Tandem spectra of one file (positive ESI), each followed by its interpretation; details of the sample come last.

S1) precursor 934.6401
[415.1758]=100 <C23H27O7+>
[527.3015]=96 <C31H43O7+>
[471.2389]=85 <C27H35O7+>
[563.2281]=37
[619.2888]=29
[219.1758]=26 <C15H23O+>
[675.3563]=25
[89.0599]=22
[91.9532]=20
[581.2379]=17 <C32H37O10+>
Annotation?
Tentatively CC(C)(C)c1cc(CCC(=O)OCC(CO)(COC(=O)CCc2cc(C(C)(C)C)c(O)c(C(C)(C)C)c2)COC(=O)CCc2cc(C(C)(C)C)c(O)c(C(C)(C)C)c2)cc(C(C)(C)C)c1O (C56H84O10, [M+NH4]+). (p = 0.68). Elutes at 319 s. Collision energy 27.5.
Possible structures for C56H84O10 [M+NH4]+ (probability): 0.68 CC(C)(C)c1cc(CCC(=O)OCC(CO)(COC(=O)CCc2cc(C(C)(C)C)c(O)c(C(C)(C)C)c2)COC(=O)CCc2cc(C(C)(C)C)c(O)c(C(C)(C)C)c2)cc(C(C)(C)C)c1O; 0.32 other

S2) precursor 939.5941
[939.5985]=100 <C56H84NaO10+ precursor>
[91.9505]=4
[309.2817]=3 <C20H37O2+>
[89.0604]=3
[133.0867]=2
[661.4161]=2 <C41H57O7+>
[219.1763]=1 <C15H23O+>
[508.5327]=1
[175.8271]=1
[66.0619]=1
What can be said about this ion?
Tentative composition C56H84NaO10+. (p = 0.75). Elutes at 314 s. Collision energy 27.5.

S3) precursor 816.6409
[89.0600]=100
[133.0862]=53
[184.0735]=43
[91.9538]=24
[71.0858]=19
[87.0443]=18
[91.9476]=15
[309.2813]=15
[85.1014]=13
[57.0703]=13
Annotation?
Low-mass fragments fit 89.0600 C4H9O2+, 87.0443 C4H7O2+, 85.1014 C6H13+, 71.0858 C5H11+, 57.0703 C4H9+. No confident formula. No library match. Elutes at 325 s. Collision energy 27.5.

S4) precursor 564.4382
[104.1073]=100 <C5H14NO+>
[184.0737]=13 <C5H15NO4P+>
[564.4437]=10 <C30H63NO6P+ precursor>
[91.9529]=8
[86.0967]=6 <C5H12N+>
[125.0009]=2
Identity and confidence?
C30H63NO6P+; most likely C30H62NO6P as [M+H]+. No structure assigned. Likely class: Glycerophospholipids. (p = 0.94). Elutes at 319 s. Collision energy 27.5.

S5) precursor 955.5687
[955.5721]=100 <C56H84KO10+ precursor>
[89.0599]=22
[91.9511]=18
[133.0864]=11
[309.2805]=8 <C20H37O2+>
[880.9578]=7
[542.7421]=7
[351.6664]=6
[334.6605]=6
[87.0444]=6 <C4H7O2+>
Which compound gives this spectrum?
Tentatively CC(C)(C)c1cc(CCC(=O)OCC(CO)(COC(=O)CCc2cc(C(C)(C)C)c(O)c(C(C)(C)C)c2)COC(=O)CCc2cc(C(C)(C)C)c(O)c(C(C)(C)C)c2)cc(C(C)(C)C)c1O (C56H84O10, [M+K]+). Another ion of the same compound would help confirm this. (p = 0.64). Elutes at 319 s. Collision energy 27.5.

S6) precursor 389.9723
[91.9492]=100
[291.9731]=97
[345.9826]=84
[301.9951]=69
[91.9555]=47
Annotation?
Reads as inorganic or metal-containing ion. (p = 0.80). Elutes at 317 s. Collision energy 27.5.

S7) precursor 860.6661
[89.0600]=100 <C4H9O2+>
[133.0863]=43 <C6H13O3+>
[309.2796]=28 <C20H37O2+>
[87.0444]=26 <C4H7O2+>
[91.9538]=25
[91.9476]=12
[71.0858]=11 <C5H11+>
[508.2460]=11
[663.8041]=10
[670.6740]=10 <C42H88NO4+ (loss of C2H6O10)>
Best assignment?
C44H94NO14+; most likely C44H90O14 as [M+NH4]+. No structure assigned. This scan alone may not settle the call. (p = 0.72). Elutes at 321 s. Collision energy 27.5.
Possible structures for C44H90O14 [M+NH4]+ (probability): 0.33 CCCCCCCCCCCCCCCCCCOCCOCCOCCOCCOCCOCCOCCOCCOCCOCCOCCOCCOCCO; 0.67 other

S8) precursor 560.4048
[501.3328]=100 <C25H51NaO6P+ (loss of C3H9N)>
[104.1074]=72 <C5H14NO+>
[91.9494]=18
[86.0967]=12 <C5H12N+>
[125.1502]=7
[361.8730]=6
[449.9945]=6
[131.1694]=5
[183.1680]=5
Identity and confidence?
Probably LPC O-20:0, C28H60NO6P, as [M+Na]+. (p = 0.75). Elutes at 326 s. Collision energy 27.5.

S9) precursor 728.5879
[89.0599]=100
[133.0864]=50
[71.0859]=26 <C5H11+>
[57.0705]=20 <C4H9+>
[91.9523]=19
[85.1015]=14 <C6H13+>
[177.1135]=14
[73.0651]=10 <C4H9O+>
[508.3216]=7
[87.0445]=7 <C4H7O2+>
What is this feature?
[M+NH4]+ of C38H78O11; a weak lead is CCCCCCCCCCCCCCCCCCOCCOCCOCCOCCOCCOCCOCCOCCOCCOCCO or something close to it. Likely class: Organooxygen compounds. (p = 0.67). Elutes at 332 s. Collision energy 27.5.
Possible structures for C38H78O11 [M+NH4]+ (probability): 0.67 CCCCCCCCCCCCCCCCCCOCCOCCOCCOCCOCCOCCOCCOCCOCCOCCO; 0.33 other

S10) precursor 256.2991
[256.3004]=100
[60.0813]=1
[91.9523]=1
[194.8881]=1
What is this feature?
The ion is C17H38N+. Elutes at 317 s. Collision energy 27.5.

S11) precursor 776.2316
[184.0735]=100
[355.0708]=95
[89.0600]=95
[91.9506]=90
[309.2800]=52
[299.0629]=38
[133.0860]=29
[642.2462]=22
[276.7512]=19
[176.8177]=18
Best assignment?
Reads as siloxane background ion. This scan alone may not settle the call. (p = 0.93). Elutes at 333 s. Collision energy 27.5.

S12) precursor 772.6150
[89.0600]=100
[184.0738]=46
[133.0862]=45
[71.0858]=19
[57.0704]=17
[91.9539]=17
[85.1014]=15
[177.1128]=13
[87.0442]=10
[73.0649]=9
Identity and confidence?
Low-mass fragments fit 89.0600 C4H9O2+, 87.0442 C4H7O2+, 85.1014 C6H13+, 71.0858 C5H11+, 57.0704 C4H9+. No confident formula. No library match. Elutes at 326 s. Collision energy 27.5.

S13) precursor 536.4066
[536.4091]=100 <C28H59NO6P+ precursor>
[104.1074]=80 <C5H14NO+>
[91.9501]=53
[184.0746]=30 <C5H15NO4P+>
[240.0991]=22 <C8H19NO5P+>
[86.0966]=18 <C5H12N+>
[508.3793]=14 <C26H55NO6P+ (loss of C2H4)>
[414.7786]=13
What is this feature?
Tentatively the lipid LPC O-20:1 (C28H58NO6P, [M+H]+). (p = 0.90). Elutes at 316 s. Collision energy 27.5.

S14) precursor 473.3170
[361.1935]=100 <C21H30O3P+ (loss of C8H16)>
[417.2567]=28 <C25H38O3P+ (loss of C4H8)>
[305.1306]=21 <C17H22O3P+ (loss of C12H24)>
[91.9488]=7
[91.9537]=4
[128.9225]=3
[325.2865]=3
[64.9626]=3
[53.0256]=3
Identity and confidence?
Tentative composition C29H46O3P+. Likely class: Benzene and substituted derivatives. (p = 0.72). Elutes at 307 s. Collision energy 27.5.
Possible structures for C29H45O3P [M+H]+ (probability): 0.30 CC(C)(C)c1ccc(OP(C)(=O)Oc2ccc(C(C)(C)C)cc2C(C)(C)C)c(C(C)(C)C)c1; 0.11 bis(2,4-ditert-butylphenyl) methyl phosphite, COP(Oc1ccc(C(C)(C)C)cc1C(C)(C)C)Oc1ccc(C(C)(C)C)cc1C(C)(C)C; 0.04 Cc1cc(C(C)(C)C)c(OP(O)Oc2ccc(C(C)(C)C)cc2C(C)(C)C)c(C(C)(C)C)c1; 0.03 Cc1cc(C(C)(C)C)cc(C(C)(C)C)c1OP(O)Oc1ccc(C(C)(C)C)cc1C(C)(C)C; 0.52 other

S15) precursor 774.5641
[184.0739]=100 <C5H15NO4P+>
[89.0603]=13
[91.9537]=11
[91.9480]=6
[133.0862]=5
[602.3568]=4
[86.0968]=3
[260.3083]=3
[309.2794]=3
[87.0443]=3
Identity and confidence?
Tentative composition C42H81NO9P+. Likely class: Glycerophospholipids. (p = 0.71). Elutes at 321 s. Collision energy 27.5.

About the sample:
Mass spectrometer: Thermo Q Exactive Orbitrap
Run type: pooled QC
Sample: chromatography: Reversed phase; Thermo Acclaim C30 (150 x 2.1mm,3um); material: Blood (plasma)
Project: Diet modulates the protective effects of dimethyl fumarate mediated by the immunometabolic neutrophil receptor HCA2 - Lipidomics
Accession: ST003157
